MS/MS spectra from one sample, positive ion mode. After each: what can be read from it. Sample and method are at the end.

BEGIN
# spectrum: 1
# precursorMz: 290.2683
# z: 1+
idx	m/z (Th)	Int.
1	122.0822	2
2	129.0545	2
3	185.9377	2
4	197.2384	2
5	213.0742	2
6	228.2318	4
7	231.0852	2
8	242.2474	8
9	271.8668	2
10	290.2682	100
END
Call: Tentative composition C16H36NO3+. Estimated probability 0.72. Elutes at 3.8 min. Energy setting: 25.
Ranked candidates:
  N,N-bis(2-hydroxyethyl)dodecan-1-amine oxide, CCCCCCCCCCCC[N+]([O-])(CCO)CCO as [M+H]+, p=9%
  16-hydroxypalmitic acid, O=C(O)CCCCCCCCCCCCCCCO as [M+NH4]+, p=3%
  none of these, p=88%
Assigned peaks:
  290.2682 = C16H36NO3+ precursor
  242.2474 = C15H32NO+
  228.2318 = C14H30NO+
  122.0822 = C4H12NO3+

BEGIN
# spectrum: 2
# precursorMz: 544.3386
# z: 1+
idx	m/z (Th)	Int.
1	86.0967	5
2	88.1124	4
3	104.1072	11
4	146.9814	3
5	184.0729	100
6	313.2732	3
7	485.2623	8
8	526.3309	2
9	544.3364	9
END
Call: Likely the lipid LPC 20:4 (C28H50NO7P, [M+H]+). Estimated probability 0.89. Elutes at 3.9 min. Energy setting: 25.
Assigned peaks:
  544.3364 = C28H51NO7P+ precursor
  184.0729 = C5H15NO4P+
  104.1072 = C5H14NO+
  88.1124 = C5H14N+
  86.0967 = C5H12N+

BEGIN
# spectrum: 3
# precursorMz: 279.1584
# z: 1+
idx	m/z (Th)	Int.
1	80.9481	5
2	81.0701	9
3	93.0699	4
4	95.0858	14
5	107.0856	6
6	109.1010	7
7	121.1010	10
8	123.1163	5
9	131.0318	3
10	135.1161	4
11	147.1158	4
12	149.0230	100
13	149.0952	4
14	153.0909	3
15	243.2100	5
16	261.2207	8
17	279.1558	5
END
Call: Likely formula C16H22O4 ([M+H]+, ion C16H23O4+). Estimated probability 0.91. The spectrum may be mixed. Elutes at 3.9 min. Energy setting: 25.
Ranked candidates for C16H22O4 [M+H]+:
  Dibutyl phthalate, CCCCOC(=O)c1ccccc1C(=O)OCCCC, p=30%
  Diisobutyl phthalate, CC(C)COC(=O)c1ccccc1C(=O)OCC(C)C, p=8%
  none of these, p=62%
Assigned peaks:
  149.0230 = C8H5O3+
  135.1161 = C10H15+
  123.1163 = C9H15+
  121.1010 = C9H13+
  109.1010 = C8H13+
  107.0856 = C8H11+
  95.0858 = C7H11+
  93.0699 = C7H9+
  81.0701 = C6H9+

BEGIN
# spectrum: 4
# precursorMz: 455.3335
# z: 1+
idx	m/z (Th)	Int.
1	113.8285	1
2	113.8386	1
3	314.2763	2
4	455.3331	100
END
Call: Tentative composition C24H48NaO6+. Another ion of the same compound would help confirm this. Elutes at 3.9 min. Energy setting: 25.

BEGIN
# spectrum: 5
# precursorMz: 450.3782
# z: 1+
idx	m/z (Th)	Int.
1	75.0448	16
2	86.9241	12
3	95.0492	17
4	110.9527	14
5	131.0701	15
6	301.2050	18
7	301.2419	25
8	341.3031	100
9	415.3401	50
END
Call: Tentative composition C24H52NO6+. Elutes at 3.9 min. Energy setting: 25.

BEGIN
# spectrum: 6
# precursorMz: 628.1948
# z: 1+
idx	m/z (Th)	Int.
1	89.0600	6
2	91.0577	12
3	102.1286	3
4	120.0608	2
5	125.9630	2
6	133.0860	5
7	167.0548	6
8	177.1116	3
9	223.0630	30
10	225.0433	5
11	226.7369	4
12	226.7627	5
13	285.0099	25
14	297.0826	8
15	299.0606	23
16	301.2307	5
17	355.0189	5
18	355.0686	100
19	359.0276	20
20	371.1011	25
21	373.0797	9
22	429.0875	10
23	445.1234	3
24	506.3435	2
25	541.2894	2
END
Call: Likely siloxane background ion. Estimated probability 0.95. Elutes at 3.9 min. Energy setting: 25.

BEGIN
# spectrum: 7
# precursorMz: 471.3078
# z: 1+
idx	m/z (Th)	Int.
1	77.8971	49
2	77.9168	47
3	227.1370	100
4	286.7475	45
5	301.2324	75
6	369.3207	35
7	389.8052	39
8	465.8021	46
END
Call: Tentative composition C24H48KO6+. Another ion of the same compound would help confirm this. Elutes at 3.9 min. Energy setting: 25.

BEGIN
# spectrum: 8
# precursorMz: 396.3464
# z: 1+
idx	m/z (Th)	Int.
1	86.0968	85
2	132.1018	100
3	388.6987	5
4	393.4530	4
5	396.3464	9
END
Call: A weak lead: FA 18:1 amide of leucine, C24H45NO3, [M+H]+. Estimated probability 0.68. Elutes at 3.9 min. Energy setting: 25.
Assigned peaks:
  396.3464 = C24H46NO3+ precursor
  132.1018 = C6H14NO2+
  86.0968 = C5H12N+

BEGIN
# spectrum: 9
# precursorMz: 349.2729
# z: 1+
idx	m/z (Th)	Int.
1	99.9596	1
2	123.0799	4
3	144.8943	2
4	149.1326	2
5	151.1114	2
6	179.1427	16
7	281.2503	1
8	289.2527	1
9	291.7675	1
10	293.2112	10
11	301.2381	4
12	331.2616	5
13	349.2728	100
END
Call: Likely formula C22H36O3 ([M+H]+, ion C22H37O3+). Estimated probability 0.79. Elutes at 4.0 min. Energy setting: 25.
Ranked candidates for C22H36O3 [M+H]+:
  12,15-Epoxy-13,14-dimethyleicosa-10,12,14-trienoic acid, CCCCCc1oc(C=CCCCCCCCCC(=O)O)c(C)c1C, p=38%
  none of these, p=62%
Assigned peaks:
  349.2728 = C22H37O3+ precursor
  293.2112 = C18H29O3+
  289.2527 = C20H33O+
  179.1427 = C12H19O+
  151.1114 = C10H15O+
  149.1326 = C11H17+
  123.0799 = C8H11O+

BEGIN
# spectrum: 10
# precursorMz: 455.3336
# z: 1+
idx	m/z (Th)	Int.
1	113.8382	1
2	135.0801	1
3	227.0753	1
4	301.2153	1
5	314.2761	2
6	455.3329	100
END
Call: Tentative composition C24H48NaO6+. Another ion of the same compound would help confirm this. Elutes at 4.0 min. Energy setting: 25.

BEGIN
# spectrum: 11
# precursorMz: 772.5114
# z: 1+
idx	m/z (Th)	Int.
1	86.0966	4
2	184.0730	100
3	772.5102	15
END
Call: Tentative composition C41H75NO10P+. Estimated probability 0.66. Elutes at 4.0 min. Energy setting: 25.
Assigned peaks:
  772.5102 = C41H75NO10P+ precursor
  184.0730 = C5H15NO4P+

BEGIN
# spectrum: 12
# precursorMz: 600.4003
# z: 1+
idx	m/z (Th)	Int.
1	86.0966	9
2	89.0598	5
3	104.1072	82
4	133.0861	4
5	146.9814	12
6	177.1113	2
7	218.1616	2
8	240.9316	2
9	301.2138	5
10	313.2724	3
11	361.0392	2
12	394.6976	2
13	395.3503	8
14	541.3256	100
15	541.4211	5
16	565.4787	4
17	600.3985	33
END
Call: Likely formula C30H60NO7P ([M+Na]+, ion C30H60NNaO7P+). Estimated probability 0.95. Elutes at 4.0 min. Energy setting: 25.
Assigned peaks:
  600.3985 = C30H60NNaO7P+ precursor
  541.3256 = C27H51NaO7P+
  395.3503 = C23H48NaO3+
  146.9814 = C2H5NaO4P+
  104.1072 = C5H14NO+
  86.0966 = C5H12N+

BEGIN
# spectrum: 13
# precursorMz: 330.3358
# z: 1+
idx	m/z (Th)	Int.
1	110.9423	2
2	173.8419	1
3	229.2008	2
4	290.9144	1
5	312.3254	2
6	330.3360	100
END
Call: Composition C20H44NO2+; not identified further. Elutes at 4.1 min. Energy setting: 25.

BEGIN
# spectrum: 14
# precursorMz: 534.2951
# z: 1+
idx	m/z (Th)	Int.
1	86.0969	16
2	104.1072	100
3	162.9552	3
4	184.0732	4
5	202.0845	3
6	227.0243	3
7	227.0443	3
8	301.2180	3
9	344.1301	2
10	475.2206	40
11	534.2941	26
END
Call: Likely the lipid LPC 16:0 (C24H50NO7P, [M+K]+). Estimated probability 0.80. Elutes at 4.1 min. Energy setting: 25.
Assigned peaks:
  534.2941 = C24H50KNO7P+ precursor
  104.1072 = C5H14NO+
  86.0969 = C5H12N+

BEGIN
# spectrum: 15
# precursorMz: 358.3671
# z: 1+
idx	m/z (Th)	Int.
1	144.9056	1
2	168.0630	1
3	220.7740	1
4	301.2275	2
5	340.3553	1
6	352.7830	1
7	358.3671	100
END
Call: Composition C22H48NO2+; not identified further. This scan alone may not settle the call. Elutes at 4.1 min. Energy setting: 25.

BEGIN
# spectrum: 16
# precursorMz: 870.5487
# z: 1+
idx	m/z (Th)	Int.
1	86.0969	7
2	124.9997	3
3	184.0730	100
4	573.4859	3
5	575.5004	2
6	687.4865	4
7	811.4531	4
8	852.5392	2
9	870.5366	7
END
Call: Tentative composition C46H81NO12P+. Estimated probability 0.76. Elutes at 4.1 min. Energy setting: 25.
Ranked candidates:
  CCCCCC(O)C=CC1C(=O)CC(O)C1CCCCCCC(=O)OC(COC(=O)CCCCCCCCc1oc(CCC)c(C)c1C)COP(=O)(O)OCC[N+](C)(C)C as [M+H]+, p=15%
  CCCCCC(O)C=CC1C(=O)CC(O)C1CCCCCCC(=O)OCC(COP(=O)(O)OCC[N+](C)(C)C)OC(=O)CCCCCCCCc1oc(CCC)c(C)c1C as [M+H]+, p=8%
  CCC=CCC(C=CC1C2CC(OO2)C1CC=CCCCC(=O)OC(COC(=O)CCCCCCCC=CCCCCCCCC)COP(=O)([O-])OCC[N+](C)(C)C)OO as [M+H]+, p=3%
  none of these, p=74%
Assigned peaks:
  184.0730 = C5H15NO4P+
  86.0969 = C5H12N+

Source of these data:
MS platform: Thermo Q Exactive Plus Orbitrap
Study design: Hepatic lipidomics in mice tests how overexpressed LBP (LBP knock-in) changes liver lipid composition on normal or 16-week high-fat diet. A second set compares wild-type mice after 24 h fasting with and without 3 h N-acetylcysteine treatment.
Run type: pooled QC
Method: positive mode, reversed phase C18
Sample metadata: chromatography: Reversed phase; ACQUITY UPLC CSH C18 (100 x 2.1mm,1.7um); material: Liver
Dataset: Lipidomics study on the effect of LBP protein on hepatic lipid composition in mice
